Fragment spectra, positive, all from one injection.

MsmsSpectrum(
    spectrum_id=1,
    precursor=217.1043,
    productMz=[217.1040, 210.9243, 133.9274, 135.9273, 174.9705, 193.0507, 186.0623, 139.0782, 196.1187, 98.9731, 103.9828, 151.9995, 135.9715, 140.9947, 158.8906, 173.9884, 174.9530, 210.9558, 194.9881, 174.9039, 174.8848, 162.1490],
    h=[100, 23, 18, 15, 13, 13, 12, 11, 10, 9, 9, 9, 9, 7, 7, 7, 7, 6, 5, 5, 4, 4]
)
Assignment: Neutral losses: CH5N to 186.0623. Elutes at 8.0 min.

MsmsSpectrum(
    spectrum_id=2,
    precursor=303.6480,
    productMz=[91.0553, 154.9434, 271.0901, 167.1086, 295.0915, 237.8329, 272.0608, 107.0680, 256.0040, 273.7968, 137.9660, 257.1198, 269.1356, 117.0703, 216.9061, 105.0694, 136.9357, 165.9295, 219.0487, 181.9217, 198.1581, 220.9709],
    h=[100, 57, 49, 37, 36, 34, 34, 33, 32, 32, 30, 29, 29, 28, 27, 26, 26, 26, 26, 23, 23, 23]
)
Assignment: Unassigned. Elutes at 8.3 min.

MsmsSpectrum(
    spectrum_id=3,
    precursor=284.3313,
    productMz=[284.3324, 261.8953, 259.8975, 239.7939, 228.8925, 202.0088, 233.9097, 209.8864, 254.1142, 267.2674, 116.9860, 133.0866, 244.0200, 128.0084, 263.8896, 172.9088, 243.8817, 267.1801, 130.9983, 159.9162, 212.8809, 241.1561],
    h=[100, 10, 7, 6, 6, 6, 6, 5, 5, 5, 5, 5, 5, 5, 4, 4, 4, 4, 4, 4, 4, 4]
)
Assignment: Tentative composition C19H42N+. Elutes at 9.7 min.

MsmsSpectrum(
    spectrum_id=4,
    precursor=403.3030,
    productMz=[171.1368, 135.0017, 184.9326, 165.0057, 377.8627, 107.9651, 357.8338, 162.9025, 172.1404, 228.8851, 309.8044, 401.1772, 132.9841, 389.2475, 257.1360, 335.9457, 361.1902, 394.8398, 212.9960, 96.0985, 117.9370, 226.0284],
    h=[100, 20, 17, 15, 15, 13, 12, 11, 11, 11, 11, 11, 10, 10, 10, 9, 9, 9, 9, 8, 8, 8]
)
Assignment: Tentative composition C22H43O6+. This scan alone may not settle the call. Some main peaks are unassigned, so the spectrum may be mixed. Elutes at 10.6 min.

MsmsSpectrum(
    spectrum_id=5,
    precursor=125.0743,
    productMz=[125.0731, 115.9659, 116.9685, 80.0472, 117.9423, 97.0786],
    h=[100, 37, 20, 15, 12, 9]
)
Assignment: Likely inorganic or metal-containing ion. This scan alone may not settle the call. Confidence 0.71. Elutes at 11.1 min.

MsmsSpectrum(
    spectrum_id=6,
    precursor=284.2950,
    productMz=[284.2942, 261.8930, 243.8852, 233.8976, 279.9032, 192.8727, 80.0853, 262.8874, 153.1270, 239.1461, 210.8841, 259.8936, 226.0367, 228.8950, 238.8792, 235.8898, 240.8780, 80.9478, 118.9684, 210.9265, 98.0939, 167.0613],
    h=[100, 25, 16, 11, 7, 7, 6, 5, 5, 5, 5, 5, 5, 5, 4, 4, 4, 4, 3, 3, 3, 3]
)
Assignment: Tentative composition C18H38NO+. Elutes at 11.9 min.

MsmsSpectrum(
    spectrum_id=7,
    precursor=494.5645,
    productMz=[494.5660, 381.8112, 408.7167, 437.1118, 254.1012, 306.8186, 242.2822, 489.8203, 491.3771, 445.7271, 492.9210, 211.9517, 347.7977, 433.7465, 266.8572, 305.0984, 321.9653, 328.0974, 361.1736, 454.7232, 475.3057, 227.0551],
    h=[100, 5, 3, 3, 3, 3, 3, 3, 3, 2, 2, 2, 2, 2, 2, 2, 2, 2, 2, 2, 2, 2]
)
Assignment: Tentative composition C34H72N+. Elutes at 11.9 min.

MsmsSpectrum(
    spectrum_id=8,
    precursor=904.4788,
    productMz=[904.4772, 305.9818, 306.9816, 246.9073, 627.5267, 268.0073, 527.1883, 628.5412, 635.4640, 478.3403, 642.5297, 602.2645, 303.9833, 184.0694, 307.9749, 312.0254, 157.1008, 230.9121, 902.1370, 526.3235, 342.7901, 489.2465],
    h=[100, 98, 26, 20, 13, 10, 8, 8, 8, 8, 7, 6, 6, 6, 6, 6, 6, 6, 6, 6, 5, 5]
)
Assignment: No annotation. Elutes at 12.1 min.

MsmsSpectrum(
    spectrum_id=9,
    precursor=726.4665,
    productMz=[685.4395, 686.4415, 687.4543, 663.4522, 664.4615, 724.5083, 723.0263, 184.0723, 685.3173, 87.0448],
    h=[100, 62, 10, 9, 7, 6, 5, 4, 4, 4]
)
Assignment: Ranked ion formulas (unconfirmed): C35H68NO14+, score 0.32. Elutes at 12.5 min.

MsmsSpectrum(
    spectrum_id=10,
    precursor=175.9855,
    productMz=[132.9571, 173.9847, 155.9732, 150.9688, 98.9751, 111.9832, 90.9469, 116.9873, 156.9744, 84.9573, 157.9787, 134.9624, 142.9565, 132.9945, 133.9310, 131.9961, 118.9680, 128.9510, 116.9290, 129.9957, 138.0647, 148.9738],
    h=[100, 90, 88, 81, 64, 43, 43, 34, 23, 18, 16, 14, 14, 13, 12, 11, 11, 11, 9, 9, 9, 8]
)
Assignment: Likely inorganic or metal-containing ion. Confidence 0.80. Elutes at 15.0 min.

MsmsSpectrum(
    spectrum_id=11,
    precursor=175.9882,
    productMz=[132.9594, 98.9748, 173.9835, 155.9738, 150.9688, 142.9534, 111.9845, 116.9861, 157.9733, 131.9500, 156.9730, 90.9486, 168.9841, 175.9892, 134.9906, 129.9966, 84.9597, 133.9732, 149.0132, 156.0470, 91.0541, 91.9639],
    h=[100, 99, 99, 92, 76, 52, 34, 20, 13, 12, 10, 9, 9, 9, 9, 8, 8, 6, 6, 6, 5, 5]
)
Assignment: Likely inorganic or metal-containing ion. Confidence 0.80. Elutes at 15.0 min.

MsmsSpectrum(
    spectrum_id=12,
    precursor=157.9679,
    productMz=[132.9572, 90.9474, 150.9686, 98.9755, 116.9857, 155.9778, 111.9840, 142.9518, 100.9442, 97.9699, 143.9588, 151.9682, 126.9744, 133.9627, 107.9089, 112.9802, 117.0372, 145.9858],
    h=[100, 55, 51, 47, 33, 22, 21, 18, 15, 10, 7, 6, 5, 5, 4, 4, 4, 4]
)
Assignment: Likely inorganic or metal-containing ion. Confidence 0.80. Elutes at 15.0 min.

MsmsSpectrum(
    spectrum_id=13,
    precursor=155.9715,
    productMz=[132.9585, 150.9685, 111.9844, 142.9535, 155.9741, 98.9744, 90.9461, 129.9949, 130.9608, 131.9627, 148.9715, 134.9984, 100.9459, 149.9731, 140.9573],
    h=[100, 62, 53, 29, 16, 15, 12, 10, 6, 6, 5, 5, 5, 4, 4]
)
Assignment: Likely inorganic or metal-containing ion. Confidence 0.80. Elutes at 15.0 min.

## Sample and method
MS platform: maXis
Sample: run type: pooled QC
Project: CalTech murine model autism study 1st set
